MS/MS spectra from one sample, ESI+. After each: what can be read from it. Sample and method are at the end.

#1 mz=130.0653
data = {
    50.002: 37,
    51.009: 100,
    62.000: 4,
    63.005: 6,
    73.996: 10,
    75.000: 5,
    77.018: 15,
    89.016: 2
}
Likely Quinoline, c1ccc2ncccc2c1 (C9H7N, [M+H]+). Eluted at 1.3 min.
Structure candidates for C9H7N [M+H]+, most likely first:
- Quinoline, c1ccc2ncccc2c1 0.74
- Isoquinoline, c1ccc2cnccc2c1 0.06
- none of these 0.20
Fragment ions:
- 50.002: C3N+ loss of C6H8

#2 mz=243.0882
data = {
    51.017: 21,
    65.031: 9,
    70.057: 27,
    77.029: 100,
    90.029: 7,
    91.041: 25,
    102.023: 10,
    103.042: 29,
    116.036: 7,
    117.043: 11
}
Composition C12H11N4O2+; not identified further. This scan alone may not settle the call. Some main peaks are unassigned, so the spectrum may be mixed. Eluted at 1.3 min.

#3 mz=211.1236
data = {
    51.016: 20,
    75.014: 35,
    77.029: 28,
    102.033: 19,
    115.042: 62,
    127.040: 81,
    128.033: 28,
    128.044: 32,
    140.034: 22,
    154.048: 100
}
Ion formula probably C14H15N2+. This scan alone may not settle the call. Some main peaks are unassigned, so the spectrum may be mixed. Eluted at 1.3 min.

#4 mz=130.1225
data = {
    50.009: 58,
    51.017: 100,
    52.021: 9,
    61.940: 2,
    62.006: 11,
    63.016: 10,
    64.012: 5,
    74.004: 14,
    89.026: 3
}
Ion formula probably C7H16NO+. Some main peaks are unassigned, so the spectrum may be mixed. Eluted at 1.4 min.

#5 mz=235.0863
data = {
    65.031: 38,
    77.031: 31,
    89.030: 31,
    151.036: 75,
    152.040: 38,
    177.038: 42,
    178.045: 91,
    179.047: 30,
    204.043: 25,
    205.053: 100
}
Composition C15H11N2O+; not identified further. This scan alone may not settle the call. Some main peaks are unassigned, so the spectrum may be mixed. Eluted at 1.4 min.

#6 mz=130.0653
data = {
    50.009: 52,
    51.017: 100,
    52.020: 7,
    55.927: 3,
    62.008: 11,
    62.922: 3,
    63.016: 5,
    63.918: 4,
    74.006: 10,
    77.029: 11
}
Ion formula probably C9H8N+. Some main peaks are unassigned, so the spectrum may be mixed. Eluted at 1.4 min.

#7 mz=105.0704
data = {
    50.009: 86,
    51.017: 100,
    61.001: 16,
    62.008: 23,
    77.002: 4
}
Composition C8H9+; not identified further. Some main peaks are unassigned, so the spectrum may be mixed. Eluted at 1.4 min.

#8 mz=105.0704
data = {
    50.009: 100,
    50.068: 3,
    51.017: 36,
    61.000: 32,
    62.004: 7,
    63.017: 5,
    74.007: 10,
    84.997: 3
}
Composition C8H9+; not identified further. Some main peaks are unassigned, so the spectrum may be mixed. Eluted at 1.4 min.

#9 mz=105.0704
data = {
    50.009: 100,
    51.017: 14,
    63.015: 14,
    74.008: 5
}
Composition C8H9+; not identified further. Some main peaks are unassigned, so the spectrum may be mixed. Eluted at 1.4 min.

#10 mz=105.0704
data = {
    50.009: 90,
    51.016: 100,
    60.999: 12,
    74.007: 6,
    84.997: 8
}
Composition C8H9+; not identified further. Some main peaks are unassigned, so the spectrum may be mixed. Eluted at 1.4 min.

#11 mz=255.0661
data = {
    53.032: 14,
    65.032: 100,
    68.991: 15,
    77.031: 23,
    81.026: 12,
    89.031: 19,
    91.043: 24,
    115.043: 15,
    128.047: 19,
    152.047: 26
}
Ion formula probably C15H11O4+. This scan alone may not settle the call. Some main peaks are unassigned, so the spectrum may be mixed. Eluted at 1.5 min.

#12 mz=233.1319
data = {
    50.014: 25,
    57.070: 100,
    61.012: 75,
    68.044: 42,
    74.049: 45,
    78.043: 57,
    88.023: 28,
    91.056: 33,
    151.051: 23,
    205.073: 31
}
By mass alone: 57.070 C4H9+. Tentative formulas, best first: C10H21N2O2S+ (score 0.08, explains 64%). Eluted at 1.5 min.

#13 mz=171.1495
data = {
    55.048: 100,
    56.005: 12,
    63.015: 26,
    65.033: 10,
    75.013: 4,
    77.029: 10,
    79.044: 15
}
Ion formula probably C9H19N2O+. This scan alone may not settle the call. Some main peaks are unassigned, so the spectrum may be mixed. Eluted at 1.5 min.

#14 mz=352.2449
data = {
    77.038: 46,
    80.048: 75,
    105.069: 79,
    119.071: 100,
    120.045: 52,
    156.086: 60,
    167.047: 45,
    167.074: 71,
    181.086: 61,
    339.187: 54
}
Unassigned. Eluted at 1.6 min.

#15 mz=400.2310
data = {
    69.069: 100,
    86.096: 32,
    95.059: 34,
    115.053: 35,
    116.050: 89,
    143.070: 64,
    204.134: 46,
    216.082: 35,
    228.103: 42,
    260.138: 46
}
By mass alone: 86.096 C5H12N+, 69.069 C5H9+. Possible markers: 86.096 (leucine or isoleucine immonium). Eluted at 1.6 min.

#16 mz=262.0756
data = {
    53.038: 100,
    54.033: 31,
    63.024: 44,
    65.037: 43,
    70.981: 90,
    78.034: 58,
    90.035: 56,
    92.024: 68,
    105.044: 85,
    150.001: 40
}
By mass alone: 78.034 C5H4N+, 54.033 C3H4N+. Eluted at 1.6 min.

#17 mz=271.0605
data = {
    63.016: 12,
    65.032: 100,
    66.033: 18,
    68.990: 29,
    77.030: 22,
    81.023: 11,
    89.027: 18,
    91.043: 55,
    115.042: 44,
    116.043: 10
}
Composition C15H11O5+; not identified further. This scan alone may not settle the call. Some main peaks are unassigned, so the spectrum may be mixed. Eluted at 1.6 min.

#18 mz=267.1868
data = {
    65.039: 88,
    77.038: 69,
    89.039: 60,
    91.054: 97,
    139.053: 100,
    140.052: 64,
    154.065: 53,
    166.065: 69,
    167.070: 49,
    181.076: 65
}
Ion formula probably C18H23N2+. Eluted at 1.7 min.
Fragment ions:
- 181.076: C12H9N2+ loss of C6H14
- 166.065: C12H8N+
- 154.065: C11H8N+
- 139.053: C11H7+
- 91.054: C7H7+
- 89.039: C7H5+
- 77.038: C6H5+
- 65.039: C5H5+

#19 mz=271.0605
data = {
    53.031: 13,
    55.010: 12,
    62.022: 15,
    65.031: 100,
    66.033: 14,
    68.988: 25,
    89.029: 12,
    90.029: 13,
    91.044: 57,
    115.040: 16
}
Composition C15H11O5+; not identified further. This scan alone may not settle the call. Some main peaks are unassigned, so the spectrum may be mixed. Eluted at 1.7 min.

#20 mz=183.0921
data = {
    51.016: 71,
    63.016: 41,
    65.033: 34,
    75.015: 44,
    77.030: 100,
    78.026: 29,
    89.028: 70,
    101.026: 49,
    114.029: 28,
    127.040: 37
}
Composition C12H11N2+; not identified further. This scan alone may not settle the call. Some main peaks are unassigned, so the spectrum may be mixed. Eluted at 1.7 min.

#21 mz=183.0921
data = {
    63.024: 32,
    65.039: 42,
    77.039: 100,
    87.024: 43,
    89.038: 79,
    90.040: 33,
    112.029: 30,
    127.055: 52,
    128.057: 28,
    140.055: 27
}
C12H11N2+; most likely C12H10N2 as [M+H]+. No structure assigned. This scan alone may not settle the call. Eluted at 1.7 min.
Fragment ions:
- 127.055: C10H7+ loss of C2H4N2
- 89.038: C7H5+ loss of C5H6N2
- 77.039: C6H5+
- 65.039: C5H5+
- 63.024: C5H3+

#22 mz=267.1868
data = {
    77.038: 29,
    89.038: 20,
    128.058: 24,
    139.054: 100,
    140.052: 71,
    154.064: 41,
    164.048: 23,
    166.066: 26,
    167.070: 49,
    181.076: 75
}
Probably not a sample metabolite as such: calcium adduct ion, CaC14H29NO+. Eluted at 1.7 min.

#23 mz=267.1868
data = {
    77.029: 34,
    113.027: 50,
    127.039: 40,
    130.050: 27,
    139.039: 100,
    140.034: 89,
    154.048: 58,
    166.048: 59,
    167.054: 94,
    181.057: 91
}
Ion formula probably C18H23N2+. This scan alone may not settle the call. Some main peaks are unassigned, so the spectrum may be mixed. Eluted at 1.7 min.

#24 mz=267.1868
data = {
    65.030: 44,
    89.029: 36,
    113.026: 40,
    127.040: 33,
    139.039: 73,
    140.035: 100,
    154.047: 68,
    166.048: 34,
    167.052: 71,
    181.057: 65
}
Ion formula probably C18H23N2+. This scan alone may not settle the call. Some main peaks are unassigned, so the spectrum may be mixed. Eluted at 1.7 min.

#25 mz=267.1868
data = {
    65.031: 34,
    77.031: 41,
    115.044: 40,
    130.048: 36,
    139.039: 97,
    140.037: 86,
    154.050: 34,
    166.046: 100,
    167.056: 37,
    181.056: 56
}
Ion formula probably C18H23N2+. This scan alone may not settle the call. Some main peaks are unassigned, so the spectrum may be mixed. Eluted at 1.7 min.

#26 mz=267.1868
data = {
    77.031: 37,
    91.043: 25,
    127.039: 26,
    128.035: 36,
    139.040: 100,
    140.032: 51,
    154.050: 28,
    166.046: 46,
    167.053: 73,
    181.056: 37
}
Ion formula probably C18H23N2+. This scan alone may not settle the call. Some main peaks are unassigned, so the spectrum may be mixed. Eluted at 1.7 min.

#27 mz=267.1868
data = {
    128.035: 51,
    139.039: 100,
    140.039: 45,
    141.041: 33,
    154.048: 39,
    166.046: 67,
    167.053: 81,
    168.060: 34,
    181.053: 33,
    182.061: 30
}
Ion formula probably C18H23N2+. This scan alone may not settle the call. Some main peaks are unassigned, so the spectrum may be mixed. Eluted at 1.8 min.

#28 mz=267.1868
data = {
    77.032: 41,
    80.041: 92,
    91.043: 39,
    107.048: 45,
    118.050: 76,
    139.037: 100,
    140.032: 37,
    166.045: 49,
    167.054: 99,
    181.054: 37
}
Ion formula probably C18H23N2+. This scan alone may not settle the call. Some main peaks are unassigned, so the spectrum may be mixed. Eluted at 1.8 min.

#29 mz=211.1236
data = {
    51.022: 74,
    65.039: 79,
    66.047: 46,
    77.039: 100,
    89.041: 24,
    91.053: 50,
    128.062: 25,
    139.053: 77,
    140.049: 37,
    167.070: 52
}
C14H15N2+; most likely C14H14N2 as [M+H]+. No structure assigned. Eluted at 1.8 min.
Structure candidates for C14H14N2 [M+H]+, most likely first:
- N,N-diphenylaziridin-1-amine, c1ccc(N(c2ccccc2)N2CC2)cc1 0.07
- 2-ethenyl-1,1-diphenylhydrazine, C=CNN(c1ccccc1)c1ccccc1 0.05
- none of these 0.88
Fragment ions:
- 140.049: C10H6N+ loss of C4H9N
- 139.053: C11H7+ loss of C3H8N2
- 91.053: C7H7+
- 77.039: C6H5+
- 65.039: C5H5+
- 51.022: C4H3+

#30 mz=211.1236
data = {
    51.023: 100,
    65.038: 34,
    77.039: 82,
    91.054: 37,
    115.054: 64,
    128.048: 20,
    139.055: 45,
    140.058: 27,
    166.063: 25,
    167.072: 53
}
C14H15N2+; most likely C14H14N2 as [M+H]+. No structure assigned. Eluted at 1.8 min.
Structure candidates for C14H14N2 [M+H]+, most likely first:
- N,N-diphenylaziridin-1-amine, c1ccc(N(c2ccccc2)N2CC2)cc1 0.07
- 2-ethenyl-1,1-diphenylhydrazine, C=CNN(c1ccccc1)c1ccccc1 0.05
- none of these 0.88
Fragment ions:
- 166.063: C12H8N+ loss of C2H7N
- 139.055: C11H7+ loss of C3H8N2
- 128.048: C9H6N+ loss of C5H9N
- 115.054: C9H7+ loss of C5H8N2
- 91.054: C7H7+
- 77.039: C6H5+
- 65.038: C5H5+
- 51.023: C4H3+

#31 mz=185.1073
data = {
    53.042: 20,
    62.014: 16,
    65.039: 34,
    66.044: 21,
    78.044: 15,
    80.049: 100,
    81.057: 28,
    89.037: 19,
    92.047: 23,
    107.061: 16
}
Ion formula probably C12H13N2+. Eluted at 1.8 min.
Structure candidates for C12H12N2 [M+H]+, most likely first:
- N-Phenyl-1,4-benzenediamine, Nc1ccc(Nc2ccccc2)cc1 0.26
- N-(pyridin-3-ylmethyl)aniline, c1ccc(NCc2cccnc2)cc1 0.05
- Hydrazobenzene, c1ccc(NNc2ccccc2)cc1 0.05
- none of these 0.64
Fragment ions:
- 107.061: C6H7N2+ loss of C6H6
- 89.037: C7H5+ loss of C5H8N2
- 80.049: C5H6N+
- 65.039: C5H5+

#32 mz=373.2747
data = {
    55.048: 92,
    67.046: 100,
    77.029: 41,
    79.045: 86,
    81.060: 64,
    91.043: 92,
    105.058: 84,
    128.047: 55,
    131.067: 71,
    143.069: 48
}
Composition C24H37O3+; not identified further. This scan alone may not settle the call. Some main peaks are unassigned, so the spectrum may be mixed. Eluted at 1.9 min.

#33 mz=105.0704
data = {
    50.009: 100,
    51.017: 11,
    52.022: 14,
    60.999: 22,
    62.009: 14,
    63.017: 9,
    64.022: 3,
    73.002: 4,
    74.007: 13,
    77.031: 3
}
Composition C8H9+; not identified further. Some main peaks are unassigned, so the spectrum may be mixed. Eluted at 1.9 min.

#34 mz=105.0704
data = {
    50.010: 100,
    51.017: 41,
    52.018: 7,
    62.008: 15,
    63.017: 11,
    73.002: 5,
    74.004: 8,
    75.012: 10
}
Composition C8H9+; not identified further. Some main peaks are unassigned, so the spectrum may be mixed. Eluted at 1.9 min.

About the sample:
Sample origin: Antarctic bacteria
Acquired on: Agilent QTOF
Preparation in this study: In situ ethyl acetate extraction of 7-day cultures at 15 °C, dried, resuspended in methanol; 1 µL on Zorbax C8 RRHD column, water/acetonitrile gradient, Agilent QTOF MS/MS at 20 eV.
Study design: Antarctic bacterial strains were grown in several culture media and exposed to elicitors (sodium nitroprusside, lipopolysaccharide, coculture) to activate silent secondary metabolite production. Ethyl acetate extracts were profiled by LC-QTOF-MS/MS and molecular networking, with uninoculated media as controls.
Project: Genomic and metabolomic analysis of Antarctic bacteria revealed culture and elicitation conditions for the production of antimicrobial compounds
Keywords: Metabolome, Antarctic, Bacteria
